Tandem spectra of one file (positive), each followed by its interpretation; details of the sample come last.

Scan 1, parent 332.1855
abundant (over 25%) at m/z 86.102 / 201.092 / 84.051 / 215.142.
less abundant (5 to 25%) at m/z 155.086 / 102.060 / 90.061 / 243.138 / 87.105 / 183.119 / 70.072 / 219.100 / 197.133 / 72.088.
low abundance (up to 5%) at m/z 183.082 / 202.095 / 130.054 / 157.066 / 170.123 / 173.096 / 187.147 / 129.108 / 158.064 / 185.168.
Ion formula probably C14H26N3O6+. The call may need more than this one scan. Some main peaks are unassigned, so the spectrum may be mixed. It comes off at 1.3 min.

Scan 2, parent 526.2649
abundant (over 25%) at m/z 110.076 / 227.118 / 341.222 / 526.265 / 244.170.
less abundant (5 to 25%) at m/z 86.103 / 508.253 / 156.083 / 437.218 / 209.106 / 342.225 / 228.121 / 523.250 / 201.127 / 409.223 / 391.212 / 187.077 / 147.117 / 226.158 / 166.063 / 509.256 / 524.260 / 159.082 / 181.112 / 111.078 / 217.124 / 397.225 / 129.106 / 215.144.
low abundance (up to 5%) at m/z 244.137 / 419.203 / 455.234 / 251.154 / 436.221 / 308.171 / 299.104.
The ion is C22H36N7O8+. Class: Polypeptides. A better scan would help confirm this. Estimated probability 0.97. It comes off at 1.4 min.
Peaks:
m/z 147.117 C11H15+
m/z 187.077 C12H11O2+
m/z 201.127 C14H17O+
m/z 209.106 C14H13N2+
m/z 215.144 C15H19O+
m/z 217.124 C14H17O2+
m/z 226.158 C16H20N+
m/z 227.118 C14H15N2O+
m/z 244.170 C16H22NO+
m/z 251.154 C17H19N2+
m/z 419.203 C19H27N6O5+
m/z 436.221 C20H30N5O6+ (C2H6N2O2 lost)
m/z 508.253 C22H34N7O7+ (H2O lost)

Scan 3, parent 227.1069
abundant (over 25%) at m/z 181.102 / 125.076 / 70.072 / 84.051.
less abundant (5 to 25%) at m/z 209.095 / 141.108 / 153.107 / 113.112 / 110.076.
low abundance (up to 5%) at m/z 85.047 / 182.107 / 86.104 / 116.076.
Neutral losses: H2O to 209.095, CH2O2 to 181.102, C3H2O3 to 141.108. No confident formula. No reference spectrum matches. It comes off at 1.4 min.

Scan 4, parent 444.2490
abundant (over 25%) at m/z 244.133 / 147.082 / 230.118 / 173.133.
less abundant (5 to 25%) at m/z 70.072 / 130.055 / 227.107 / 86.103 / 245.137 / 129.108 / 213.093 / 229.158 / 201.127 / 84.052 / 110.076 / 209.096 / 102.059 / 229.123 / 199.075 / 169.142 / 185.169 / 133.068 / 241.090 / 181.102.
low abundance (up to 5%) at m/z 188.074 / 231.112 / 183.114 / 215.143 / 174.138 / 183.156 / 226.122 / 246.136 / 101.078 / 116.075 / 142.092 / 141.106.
Ion formula probably C19H34N5O7+. This ion alone may not settle the call. Estimated probability 0.53. It comes off at 1.5 min.
Peaks:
m/z 147.082 C10H11O+
m/z 173.133 C13H17+
m/z 181.102 C14H13+
m/z 183.114 C9H15N2O2+
m/z 199.075 C13H11O2+
m/z 201.127 C14H17O+
m/z 209.096 C15H13O+
m/z 213.093 C14H13O2+
m/z 215.143 C15H19O+
m/z 226.122 C15H16NO+
m/z 227.107 C15H15O2+
m/z 229.123 C15H17O2+
m/z 229.158 C16H21O+
m/z 230.118 C14H16NO2+
m/z 244.133 C15H18NO2+

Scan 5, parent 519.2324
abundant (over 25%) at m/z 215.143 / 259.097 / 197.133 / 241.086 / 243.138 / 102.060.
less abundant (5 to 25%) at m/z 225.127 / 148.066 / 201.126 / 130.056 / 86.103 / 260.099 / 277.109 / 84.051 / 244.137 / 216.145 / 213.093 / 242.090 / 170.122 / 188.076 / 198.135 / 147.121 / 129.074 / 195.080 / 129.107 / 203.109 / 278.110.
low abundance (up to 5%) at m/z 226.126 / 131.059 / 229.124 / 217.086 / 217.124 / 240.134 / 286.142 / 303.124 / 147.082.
Ion C21H35N4O11+, likely [M+H]+ of C21H34N4O11; structure open. A better scan would help confirm this. Estimated probability 0.90. It comes off at 1.5 min.
Chance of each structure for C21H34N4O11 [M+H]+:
CC(C)CC(NC(=O)C(N)CCC(=O)O)C(=O)NC(CCC(=O)O)C(=O)NC(CCC(=O)O)C(=O)O (in silico) 12%
something else 88%
Peaks:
m/z 195.080 C14H11O+
m/z 197.133 C15H17+
m/z 213.093 C14H13O2+
m/z 215.143 C15H19O+
m/z 217.086 C13H13O3+
m/z 217.124 C14H17O2+
m/z 225.127 C16H17O+
m/z 229.124 C15H17O2+
m/z 240.134 C11H18N3O3+
m/z 241.086 C15H13O3+
m/z 243.138 C16H19O2+
m/z 286.142 C12H20N3O5+

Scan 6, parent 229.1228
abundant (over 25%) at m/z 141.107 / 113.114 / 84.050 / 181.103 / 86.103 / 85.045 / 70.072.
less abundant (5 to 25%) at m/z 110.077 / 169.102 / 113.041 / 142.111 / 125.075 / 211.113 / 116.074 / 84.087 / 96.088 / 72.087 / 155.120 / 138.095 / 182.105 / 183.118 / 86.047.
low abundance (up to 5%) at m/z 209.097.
Neutral losses: H2O to 211.113, C2H4O2 to 169.102. No confident formula. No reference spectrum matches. It comes off at 1.6 min.

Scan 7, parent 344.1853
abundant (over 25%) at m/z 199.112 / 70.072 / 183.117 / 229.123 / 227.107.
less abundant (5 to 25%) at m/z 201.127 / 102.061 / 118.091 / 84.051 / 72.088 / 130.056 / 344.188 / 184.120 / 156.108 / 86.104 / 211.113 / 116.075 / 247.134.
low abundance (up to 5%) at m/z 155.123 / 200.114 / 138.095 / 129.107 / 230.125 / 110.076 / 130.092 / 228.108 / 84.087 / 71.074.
Ion formula probably C15H26N3O6+. The call may need more than this one scan. Estimated probability 0.73. It comes off at 1.6 min.
Chance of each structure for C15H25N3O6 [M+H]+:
Val-Glu-Pro, CC(C)C(N)C(=O)NC(CCC(=O)O)C(=O)N1CCCC1C(=O)O 40%
Glu-Val-Pro, CC(C)C(NC(=O)C(N)CCC(=O)O)C(=O)N1CCCC1C(=O)O 4%
something else 56%
Peaks:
m/z 183.117 C14H15+
m/z 199.112 C14H15O+
m/z 201.127 C14H17O+

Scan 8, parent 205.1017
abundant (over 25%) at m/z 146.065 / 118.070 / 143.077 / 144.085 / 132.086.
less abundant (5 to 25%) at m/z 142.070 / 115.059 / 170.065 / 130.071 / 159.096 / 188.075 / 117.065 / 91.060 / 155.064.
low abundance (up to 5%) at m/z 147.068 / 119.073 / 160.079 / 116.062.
Neutral losses: NH3 to 188.075, H2O + NH3 to 170.065, CH2O2 to 159.096, C2H5NO2 to 130.071. Ranked ion formulas (unconfirmed): C8H17N2O2S+ 0.82. The first would be C8H16N2O2S as [M+H]+. Under C8H17N2O2S+: fragments: 188.075 C8H14NO2S+, 170.065 C8H12NOS+, 159.096 C7H15N2S+, 155.064 C7H11N2S+, 146.065 C6H12NOS+, 144.085 C7H14NS+, 142.070 C7H12NS+, 132.086 C6H14NS+, 118.070 C5H12NS+, 117.065 C4H9N2O2+, 115.059 C6H11S+. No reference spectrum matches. It comes off at 1.6 min.

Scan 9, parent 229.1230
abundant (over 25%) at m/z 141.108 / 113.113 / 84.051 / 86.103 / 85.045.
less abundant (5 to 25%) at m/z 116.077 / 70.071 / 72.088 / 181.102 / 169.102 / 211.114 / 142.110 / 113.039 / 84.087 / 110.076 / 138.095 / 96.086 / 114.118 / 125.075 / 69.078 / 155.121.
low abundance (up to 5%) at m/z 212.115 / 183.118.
Neutral losses: C2H4O2 to 169.102. No confident formula. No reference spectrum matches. It comes off at 1.7 min.

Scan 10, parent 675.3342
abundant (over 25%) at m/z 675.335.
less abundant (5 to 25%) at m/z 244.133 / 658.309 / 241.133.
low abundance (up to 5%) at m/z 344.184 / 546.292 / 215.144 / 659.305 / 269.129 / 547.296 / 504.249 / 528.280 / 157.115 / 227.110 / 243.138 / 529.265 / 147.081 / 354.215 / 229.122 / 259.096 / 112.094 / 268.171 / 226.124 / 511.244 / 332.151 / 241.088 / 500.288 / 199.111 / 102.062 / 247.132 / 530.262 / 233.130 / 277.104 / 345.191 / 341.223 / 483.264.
Ion C27H47N8O12+, likely [M+H]+ of C27H46N8O12; structure open. A better scan would help confirm this. Estimated probability 0.82. It comes off at 1.7 min.
Chance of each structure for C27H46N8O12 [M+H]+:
CC(C)CC(NC(=O)C(CCC(=O)O)NC(=O)C(N)CCCN=C(N)N)C(=O)NC(CCC(=O)O)C(=O)NC(CCC(=O)O)C(=O)O 13%
CCC(C)C(NC(=O)C(CCC(=O)O)NC(=O)C(N)CCCNC(=N)N)C(=O)NC(CCC(=O)O)C(=O)NC(CCC(=O)O)C(=O)O (in silico) 4%
something else 83%
Peaks:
m/z 147.081 C10H11O+
m/z 215.144 C15H19O+
m/z 241.133 C15H17N2O+
m/z 658.309 C27H44N7O12+ (NH3 lost)
m/z 659.305 C26H43N8O12+ (CH4 lost)
m/z 675.335 precursor

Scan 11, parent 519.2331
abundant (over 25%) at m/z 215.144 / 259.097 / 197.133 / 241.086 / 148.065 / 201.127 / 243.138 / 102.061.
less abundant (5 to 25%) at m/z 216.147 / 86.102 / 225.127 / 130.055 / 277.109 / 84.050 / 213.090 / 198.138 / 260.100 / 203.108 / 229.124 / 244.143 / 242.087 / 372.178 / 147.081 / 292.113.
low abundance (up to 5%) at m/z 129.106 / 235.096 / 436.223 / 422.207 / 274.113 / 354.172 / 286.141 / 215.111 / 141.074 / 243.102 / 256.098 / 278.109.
Ion C21H35N4O11+, likely [M+H]+ of C21H34N4O11; structure open. Class: Polypeptides. A better scan would help confirm this. Estimated probability 0.88. It comes off at 1.7 min.
Chance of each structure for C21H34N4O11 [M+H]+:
CC(C)CC(NC(=O)C(N)CCC(=O)O)C(=O)NC(CCC(=O)O)C(=O)NC(CCC(=O)O)C(=O)O (in silico) 12%
something else 88%
Peaks:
m/z 147.081 C10H11O+
m/z 197.133 C15H17+
m/z 201.127 C14H17O+
m/z 203.108 C13H15O2+
m/z 213.090 C14H13O2+
m/z 215.144 C15H19O+
m/z 225.127 C16H17O+
m/z 229.124 C15H17O2+
m/z 241.086 C15H13O3+
m/z 243.138 C16H19O2+
m/z 274.113 C8H20NO9+
m/z 286.141 C12H20N3O5+
m/z 292.113 C10H18N3O7+
m/z 372.178 C16H26N3O7+
m/z 422.207 C18H32NO10+ (C3H3N3O lost)

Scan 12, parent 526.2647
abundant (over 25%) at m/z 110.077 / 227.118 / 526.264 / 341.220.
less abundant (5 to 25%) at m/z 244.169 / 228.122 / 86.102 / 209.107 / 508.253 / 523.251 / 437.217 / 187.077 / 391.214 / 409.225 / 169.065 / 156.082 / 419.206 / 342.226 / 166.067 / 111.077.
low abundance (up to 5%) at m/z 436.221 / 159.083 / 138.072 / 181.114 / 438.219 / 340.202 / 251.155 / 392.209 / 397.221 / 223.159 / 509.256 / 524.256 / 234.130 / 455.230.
The ion is C22H36N7O8+. Class: Polypeptides. A better scan would help confirm this. Estimated probability 0.96. It comes off at 1.7 min.
Peaks:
m/z 156.082 C11H10N+
m/z 166.067 C12H8N+
m/z 169.065 C12H9O+
m/z 209.107 C14H13N2+
m/z 227.118 C14H15N2O+
m/z 244.169 C16H22NO+
m/z 419.206 C19H27N6O5+
m/z 436.221 C20H30N5O6+ (C2H6N2O2 lost)
m/z 437.217 C19H29N6O6+ (C3H7NO2 lost)
m/z 508.253 C22H34N7O7+ (H2O lost)
m/z 526.264 precursor

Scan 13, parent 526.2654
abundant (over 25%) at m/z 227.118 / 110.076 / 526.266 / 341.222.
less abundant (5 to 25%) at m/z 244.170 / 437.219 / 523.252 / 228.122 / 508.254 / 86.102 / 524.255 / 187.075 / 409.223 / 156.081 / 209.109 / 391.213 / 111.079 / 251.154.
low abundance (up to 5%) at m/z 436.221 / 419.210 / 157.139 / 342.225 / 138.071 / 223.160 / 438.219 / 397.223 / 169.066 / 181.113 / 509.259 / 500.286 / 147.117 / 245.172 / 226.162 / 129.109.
Tentatively CC(C)CC(NC(=O)CNC(=O)C(N)CCC(=O)O)C(=O)NC(Cc1cnc[nH]1)C(=O)NC(C)C(=O)O or a related isomer (C22H35N7O8, [M+H]+). Class: Polypeptides. A better scan would help confirm this. Estimated probability 0.51. It comes off at 1.7 min.
Chance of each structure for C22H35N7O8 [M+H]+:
CC(C)CC(NC(=O)CNC(=O)C(N)CCC(=O)O)C(=O)NC(Cc1cnc[nH]1)C(=O)NC(C)C(=O)O 20%
something else 80%
Peaks:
m/z 156.081 C11H10N+
m/z 169.066 C12H9O+
m/z 187.075 C12H11O2+
m/z 209.109 C14H13N2+
m/z 227.118 C14H15N2O+
m/z 244.170 C16H22NO+
m/z 251.154 C17H19N2+
m/z 419.210 C17H31N4O8+
m/z 436.221 C20H30N5O6+ (C2H6N2O2 lost)
m/z 508.254 C22H34N7O7+ (H2O lost)
m/z 526.266 precursor

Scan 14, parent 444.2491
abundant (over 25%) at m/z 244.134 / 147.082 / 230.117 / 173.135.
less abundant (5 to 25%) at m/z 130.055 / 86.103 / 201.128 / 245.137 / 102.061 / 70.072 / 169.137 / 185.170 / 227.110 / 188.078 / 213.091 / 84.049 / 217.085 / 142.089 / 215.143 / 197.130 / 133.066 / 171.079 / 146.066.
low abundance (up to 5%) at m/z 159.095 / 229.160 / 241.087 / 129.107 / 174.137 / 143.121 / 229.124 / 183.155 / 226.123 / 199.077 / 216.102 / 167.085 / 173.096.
Ion C19H34N5O7+, likely [M+H]+ of C19H33N5O7; structure open. A better scan would help confirm this. Estimated probability 0.80. It comes off at 1.8 min.
Chance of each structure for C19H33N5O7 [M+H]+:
CCC(C)C(NC(=O)C(N)CO)C(=O)N1CCCC1C(=O)NC(CCC(N)=O)C(=O)O (in silico) 9%
CC(C)CC(NC(=O)C(N)CO)C(=O)N1CCCC1C(=O)NC(CCC(N)=O)C(=O)O (in silico) 5%
something else 86%
Peaks:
m/z 133.066 C9H9O+
m/z 147.082 C10H11O+
m/z 173.135 C13H17+
m/z 188.078 C5H10N5O3+
m/z 197.130 C10H17N2O2+
m/z 201.128 C14H17O+
m/z 213.091 C14H13O2+
m/z 215.143 C15H19O+
m/z 217.085 C13H13O3+
m/z 226.123 C15H16NO+
m/z 229.124 C15H17O2+
m/z 229.160 C16H21O+
m/z 230.117 C14H16NO2+
m/z 241.087 C15H13O3+
m/z 244.134 C15H18NO2+

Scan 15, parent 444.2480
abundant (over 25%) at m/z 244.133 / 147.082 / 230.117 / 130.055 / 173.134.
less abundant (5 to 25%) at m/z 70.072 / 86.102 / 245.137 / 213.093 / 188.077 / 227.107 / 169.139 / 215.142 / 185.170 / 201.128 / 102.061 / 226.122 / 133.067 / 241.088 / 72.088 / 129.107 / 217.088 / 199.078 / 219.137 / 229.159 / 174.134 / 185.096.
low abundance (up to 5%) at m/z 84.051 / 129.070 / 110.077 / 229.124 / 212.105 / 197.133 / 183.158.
Ion C19H34N5O7+, likely [M+H]+ of C19H33N5O7; structure open. A better scan would help confirm this. Estimated probability 0.85. It comes off at 1.8 min.
Chance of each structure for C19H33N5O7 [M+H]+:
CCC(C)C(NC(=O)C(N)CO)C(=O)N1CCCC1C(=O)NC(CCC(N)=O)C(=O)O (in silico) 10%
CC(C)CC(NC(=O)C(N)CO)C(=O)N1CCCC1C(=O)NC(CCC(N)=O)C(=O)O (in silico) 5%
something else 85%
Peaks:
m/z 129.070 C10H9+
m/z 133.067 C9H9O+
m/z 147.082 C10H11O+
m/z 173.134 C13H17+
m/z 174.134 C6H16N5O+
m/z 185.096 C13H13O+
m/z 188.077 C5H10N5O3+
m/z 201.128 C14H17O+
m/z 213.093 C14H13O2+
m/z 217.088 C13H13O3+
m/z 219.137 C14H19O2+
m/z 226.122 C15H16NO+
m/z 227.107 C15H15O2+
m/z 229.124 C15H17O2+
m/z 229.159 C16H21O+
m/z 230.117 C14H16NO2+
m/z 241.088 C15H13O3+
m/z 244.133 C15H18NO2+

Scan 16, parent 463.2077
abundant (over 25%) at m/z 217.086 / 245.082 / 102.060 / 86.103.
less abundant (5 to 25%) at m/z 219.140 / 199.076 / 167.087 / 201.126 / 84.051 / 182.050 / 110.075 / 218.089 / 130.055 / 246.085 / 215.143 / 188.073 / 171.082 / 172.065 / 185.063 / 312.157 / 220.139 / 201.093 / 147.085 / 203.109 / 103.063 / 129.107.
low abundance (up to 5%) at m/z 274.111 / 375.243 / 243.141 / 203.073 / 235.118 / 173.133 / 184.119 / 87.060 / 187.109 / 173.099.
No confident formula. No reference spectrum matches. It comes off at 1.8 min.

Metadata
Organism: Staphylococcus aureus
Mass spectrometer: maXis
Preparation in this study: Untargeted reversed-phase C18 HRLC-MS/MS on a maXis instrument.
Sample: medium: RPMI; method: RP-C18 untargeted LC-MS/MS, maXis
Dataset: UCSD U01 iARM Set01 COM01 RPMI Metabolomics Untargeted RP-C18
